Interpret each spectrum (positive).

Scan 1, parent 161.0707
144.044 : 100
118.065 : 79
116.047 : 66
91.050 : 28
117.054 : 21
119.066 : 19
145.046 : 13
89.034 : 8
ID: Mass differences fit NH3 to 144.044, HNCO to 118.065. No confident formula. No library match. Elutes at 1.5 min.

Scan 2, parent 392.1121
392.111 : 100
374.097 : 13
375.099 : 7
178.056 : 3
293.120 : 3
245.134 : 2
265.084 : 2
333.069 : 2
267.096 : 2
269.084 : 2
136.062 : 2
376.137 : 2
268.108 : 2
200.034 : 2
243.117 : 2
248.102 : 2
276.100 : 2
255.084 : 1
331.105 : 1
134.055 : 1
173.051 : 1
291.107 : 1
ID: C20H19NNaO6+; most likely C20H19NO6 as [M+Na]+. No structure assigned. Another ion of the same compound would help confirm this. Confidence 0.84. Elutes at 1.8 min.
Fragment ions: 392.111: C20H19NNaO6+ (precursor) | 374.097: C20H17NNaO5+ (loss of H2O) | 293.120: C19H17O3+ (loss of CH2NNaO3) | 268.108: C18H15NNa+ | 245.134: C19H17+ | 136.062: C4H10NO4+

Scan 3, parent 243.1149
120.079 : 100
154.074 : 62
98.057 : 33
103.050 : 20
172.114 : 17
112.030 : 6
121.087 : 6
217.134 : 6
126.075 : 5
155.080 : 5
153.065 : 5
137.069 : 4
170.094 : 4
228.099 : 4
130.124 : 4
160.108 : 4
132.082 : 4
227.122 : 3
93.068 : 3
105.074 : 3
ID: C14H15N2O2+; most likely C14H14N2O2 as [M+H]+. No structure assigned. Class: Carboxylic acids and derivatives. Confidence 0.79. Elutes at 1.9 min.
Fragment ions: 170.094: C12H12N+ (loss of C2H3NO2) | 153.065: C7H9N2O2+ (loss of C7H6) | 120.079: C8H10N+ | 103.050: C3H7N2O2+

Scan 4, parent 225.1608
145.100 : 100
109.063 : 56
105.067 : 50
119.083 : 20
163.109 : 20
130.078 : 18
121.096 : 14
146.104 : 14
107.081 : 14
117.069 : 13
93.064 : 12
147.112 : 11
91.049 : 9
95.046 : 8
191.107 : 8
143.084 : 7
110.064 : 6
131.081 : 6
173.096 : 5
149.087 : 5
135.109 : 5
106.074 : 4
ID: Best ion formula, uncertain: C12H21N2O2+. Confidence 0.53. Elutes at 2.0 min.
Fragment ions: 147.112: C6H15N2O2+ (loss of C6H6) | 145.100: C11H13+ (loss of CH8N2O2) | 143.084: C11H11+ (loss of CH10N2O2) | 121.096: C4H13N2O2+ | 119.083: C4H11N2O2+ | 117.069: C9H9+ | 107.081: C3H11N2O2+ | 105.067: C3H9N2O2+ | 93.064: C2H9N2O2+ | 91.049: C2H7N2O2+

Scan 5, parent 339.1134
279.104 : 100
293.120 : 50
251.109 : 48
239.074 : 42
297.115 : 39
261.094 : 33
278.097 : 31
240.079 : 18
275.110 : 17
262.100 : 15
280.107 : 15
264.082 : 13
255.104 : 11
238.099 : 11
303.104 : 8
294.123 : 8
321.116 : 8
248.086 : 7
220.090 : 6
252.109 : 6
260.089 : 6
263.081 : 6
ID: Mass differences fit C2H5NO2 to 264.082. Candidate ion formulas, none certain: C12H24N2O5PS+, score 0.37. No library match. Elutes at 2.2 min.

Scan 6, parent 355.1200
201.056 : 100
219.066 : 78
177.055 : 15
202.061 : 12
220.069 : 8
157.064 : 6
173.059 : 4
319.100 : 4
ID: C20H19O6+; most likely C20H18O6 as [M+H]+. No structure assigned. Confidence 0.80. Elutes at 2.2 min.
Fragment ions: 219.066: C12H11O4+ | 201.056: C12H9O3+ | 177.055: C10H9O3+ | 173.059: C11H9O2+ | 157.064: C11H9O+

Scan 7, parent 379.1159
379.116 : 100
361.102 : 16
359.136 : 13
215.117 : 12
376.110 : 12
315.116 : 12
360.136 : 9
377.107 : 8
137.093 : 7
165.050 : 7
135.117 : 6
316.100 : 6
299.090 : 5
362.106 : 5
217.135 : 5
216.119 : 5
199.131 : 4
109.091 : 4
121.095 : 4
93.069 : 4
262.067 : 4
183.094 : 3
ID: Best ion formula, uncertain: C20H20NaO6+. Another ion of the same compound would help confirm this. Elutes at 2.3 min.

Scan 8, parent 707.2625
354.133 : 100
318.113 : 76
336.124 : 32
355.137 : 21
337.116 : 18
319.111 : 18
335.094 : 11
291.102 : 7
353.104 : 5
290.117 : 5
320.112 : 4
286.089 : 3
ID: Best ion formula, uncertain: C40H39N2O10+. Confidence 0.70. Elutes at 2.3 min.
Fragment ions: 354.133: C20H20NO5+ | 336.124: C20H18NO4+ | 318.113: C20H16NO3+ | 290.117: C19H16NO2+

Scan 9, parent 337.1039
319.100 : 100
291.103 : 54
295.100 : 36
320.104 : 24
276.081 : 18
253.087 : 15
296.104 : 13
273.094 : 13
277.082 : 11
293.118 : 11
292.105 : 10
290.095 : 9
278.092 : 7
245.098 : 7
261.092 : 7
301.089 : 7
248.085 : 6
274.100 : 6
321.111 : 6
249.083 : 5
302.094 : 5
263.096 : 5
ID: Likely COc1cccc2c1C(=O)c1ccc3c(c1C2=O)C(=O)CC(C)(O)C3 (C20H16O5, [M+H]+). Confidence 0.73. Elutes at 2.5 min.
Candidates for C20H16O5 [M+H]+, with the chance of each: COc1cccc2c1C(=O)c1ccc3c(c1C2=O)C(=O)CC(C)(O)C3, p=73% | Fujianmycin B, COc1cccc2c1C(=O)c1ccc3c(c1C2=O)C(=O)CC(C)C3O, p=4% | none of these, p=23%
Fragment ions: 319.100: C20H15O4+ (loss of H2O) | 301.089: C20H13O3+ (loss of 2 H2O) | 293.118: C19H17O3+ (loss of CO2) | 291.103: C19H15O3+ (loss of CH2O2) | 273.094: C19H13O2+ (loss of CH2O2 + H2O) | 261.092: C18H13O2+ (loss of C2H4O3) | 253.087: C16H13O3+ (loss of C4H4O2) | 245.098: C18H13O+ (loss of C2H4O4)

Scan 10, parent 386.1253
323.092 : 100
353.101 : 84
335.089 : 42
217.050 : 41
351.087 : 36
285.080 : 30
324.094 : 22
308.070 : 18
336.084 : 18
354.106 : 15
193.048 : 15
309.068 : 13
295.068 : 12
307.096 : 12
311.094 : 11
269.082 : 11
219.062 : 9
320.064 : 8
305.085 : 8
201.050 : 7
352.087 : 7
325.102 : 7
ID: Best ion formula, uncertain: C20H20NO7+. Confidence 0.69. Elutes at 2.9 min.
Fragment ions: 351.087: C20H15O6+ (loss of H2O + NH3) | 336.084: C19H14NO5+ (loss of CH6O2) | 323.092: C19H15O5+ (loss of CH5NO2) | 311.094: C18H15O5+ (loss of C2H5NO2) | 307.096: C19H15O4+ (loss of CH5NO3) | 269.082: C16H13O4+ | 217.050: C12H9O4+ | 193.048: C10H9O4+

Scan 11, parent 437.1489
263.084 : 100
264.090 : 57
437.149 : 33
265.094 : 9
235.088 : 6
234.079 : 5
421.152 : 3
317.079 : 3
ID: Candidate ion formulas, none certain: C22H21N4O6+, score 0.13. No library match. Elutes at 2.9 min.

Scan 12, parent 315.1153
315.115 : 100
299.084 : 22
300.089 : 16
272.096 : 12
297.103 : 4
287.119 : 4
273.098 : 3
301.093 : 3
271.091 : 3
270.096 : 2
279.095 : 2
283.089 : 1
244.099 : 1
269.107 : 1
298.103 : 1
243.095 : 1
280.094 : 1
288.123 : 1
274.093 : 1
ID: C20H15N2O2+; most likely C20H14N2O2 as [M+H]+. No structure assigned. Confidence 0.71. Elutes at 3.1 min.
Fragment ions: 315.115: C20H15N2O2+ (precursor) | 299.084: C19H11N2O2+ (loss of CH4) | 297.103: C20H13N2O+ (loss of H2O) | 287.119: C19H15N2O+ (loss of CO) | 283.089: C19H11N2O+ (loss of CH4O) | 269.107: C19H13N2+ (loss of CH2O2)

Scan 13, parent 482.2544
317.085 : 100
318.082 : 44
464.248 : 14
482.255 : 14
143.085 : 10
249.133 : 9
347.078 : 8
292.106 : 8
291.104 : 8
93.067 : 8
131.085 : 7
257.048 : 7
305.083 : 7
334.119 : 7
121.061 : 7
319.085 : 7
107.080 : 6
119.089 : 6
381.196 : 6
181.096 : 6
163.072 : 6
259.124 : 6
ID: Best ion formula, uncertain: C28H36NO6+. This scan alone may not settle the call. Some main peaks are unassigned, so the spectrum may be mixed. Elutes at 3.2 min.

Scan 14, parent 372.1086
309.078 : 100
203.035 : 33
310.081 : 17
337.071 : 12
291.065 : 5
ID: Best ion formula, uncertain: C19H18NO7+. Confidence 0.65. Elutes at 3.2 min.
Fragment ions: 337.071: C19H13O6+ (loss of H2O + NH3) | 309.078: C18H13O5+ (loss of CH5NO2) | 291.065: C18H11O4+ (loss of CH7NO3) | 203.035: C11H7O4+

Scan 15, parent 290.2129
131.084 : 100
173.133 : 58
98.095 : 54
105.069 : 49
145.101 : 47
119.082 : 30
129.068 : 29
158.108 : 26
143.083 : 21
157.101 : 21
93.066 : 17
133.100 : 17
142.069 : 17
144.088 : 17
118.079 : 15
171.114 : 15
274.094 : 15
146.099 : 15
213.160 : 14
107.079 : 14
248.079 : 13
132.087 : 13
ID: C18H28NO2+; most likely C18H27NO2 as [M+H]+. No structure assigned. Confidence 0.83. Elutes at 3.5 min.
Fragment ions: 173.133: C13H17+ | 157.101: C12H13+ | 145.101: C11H13+ | 133.100: C10H13+ | 131.084: C10H11+ | 129.068: C10H9+ | 105.069: C8H9+ | 98.095: C6H12N+

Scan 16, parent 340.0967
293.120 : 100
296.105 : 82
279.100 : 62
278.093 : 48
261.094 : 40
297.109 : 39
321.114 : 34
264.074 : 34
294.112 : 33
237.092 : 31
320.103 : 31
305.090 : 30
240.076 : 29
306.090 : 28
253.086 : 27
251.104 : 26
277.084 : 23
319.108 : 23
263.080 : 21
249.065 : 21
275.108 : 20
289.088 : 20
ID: The ion is C20H15NNaO3+. Another ion of the same compound would help confirm this. Elutes at 3.5 min.

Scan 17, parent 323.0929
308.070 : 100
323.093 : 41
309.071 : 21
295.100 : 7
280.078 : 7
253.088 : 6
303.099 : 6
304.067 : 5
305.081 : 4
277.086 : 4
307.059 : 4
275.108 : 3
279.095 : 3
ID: C19H15O5+; most likely C19H14O5 as [M+H]+. No structure assigned. Confidence 0.81. Elutes at 3.6 min.
Fragment ions: 323.093: C19H15O5+ (precursor) | 253.088: C16H13O3+ (loss of C3H2O2)

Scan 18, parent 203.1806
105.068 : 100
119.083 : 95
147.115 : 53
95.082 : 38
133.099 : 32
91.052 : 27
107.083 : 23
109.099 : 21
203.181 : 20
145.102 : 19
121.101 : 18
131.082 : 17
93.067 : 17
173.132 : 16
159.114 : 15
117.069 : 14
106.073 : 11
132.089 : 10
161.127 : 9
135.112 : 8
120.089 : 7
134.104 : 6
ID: The ion is C15H23+. This scan alone may not settle the call. Some main peaks are unassigned, so the spectrum may be mixed. Elutes at 3.6 min.

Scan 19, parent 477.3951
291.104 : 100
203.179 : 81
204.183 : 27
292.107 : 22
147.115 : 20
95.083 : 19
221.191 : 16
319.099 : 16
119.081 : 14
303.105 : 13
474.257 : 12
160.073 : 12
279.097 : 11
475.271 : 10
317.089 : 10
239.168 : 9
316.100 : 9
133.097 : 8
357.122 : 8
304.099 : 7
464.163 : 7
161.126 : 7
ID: Best ion formula, uncertain: C30H53O4+. Some main peaks are unassigned, so the spectrum may be mixed. Elutes at 3.6 min.

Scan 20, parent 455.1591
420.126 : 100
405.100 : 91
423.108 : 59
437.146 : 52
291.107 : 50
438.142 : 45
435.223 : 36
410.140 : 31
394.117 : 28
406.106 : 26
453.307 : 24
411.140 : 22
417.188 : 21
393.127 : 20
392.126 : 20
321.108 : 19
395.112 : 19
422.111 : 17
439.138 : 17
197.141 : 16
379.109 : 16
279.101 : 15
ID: Mass differences fit H2O to 437.146. Candidate ion formulas, none certain: C27H23N2O5+, score 0.09. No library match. Elutes at 3.8 min.

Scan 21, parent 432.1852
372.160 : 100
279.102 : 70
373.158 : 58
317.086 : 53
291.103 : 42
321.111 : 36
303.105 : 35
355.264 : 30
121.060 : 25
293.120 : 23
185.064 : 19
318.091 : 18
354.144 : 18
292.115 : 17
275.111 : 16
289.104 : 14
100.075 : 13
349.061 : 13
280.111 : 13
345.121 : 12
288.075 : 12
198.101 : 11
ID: Mass differences fit C2H4O2 to 372.160. No confident formula. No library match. Elutes at 3.8 min.

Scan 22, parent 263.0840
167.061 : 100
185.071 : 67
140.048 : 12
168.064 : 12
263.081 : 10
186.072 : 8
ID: [M+H]+ of C16H10N2O2; best candidate, uncertain: furan-2-yl(9H-pyrido[3,4-b]indol-1-yl)methanone, O=C(c1ccco1)c1nccc2c1[nH]c1ccccc12. Confidence 0.66. Elutes at 3.8 min.
Candidates for C16H10N2O2 [M+H]+, with the chance of each: furan-2-yl(9H-pyrido[3,4-b]indol-1-yl)methanone, O=C(c1ccco1)c1nccc2c1[nH]c1ccccc12, p=66% | furan-2-yl(pyrrolo[1,2-a]quinoxalin-4-yl)methanone, O=C(c1ccco1)c1nc2ccccc2n2cccc12, p=3% | none of these, p=31%
Fragment ions: 263.081: C16H11N2O2+ (precursor) | 167.061: C11H7N2+ (loss of C5H4O2) | 140.048: C10H6N+

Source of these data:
Source: Streptomyces sp. QL37
Mass spectrometer: microTOF LC
Preparation in this study: Culture extracts diluted 1:10 and analysed by microTOF LC-MS; media controls diluted 1:10 or 1:100.
Genotype: wild type
Medium: R5 medium
Study: Streptomyces species QL37 standards
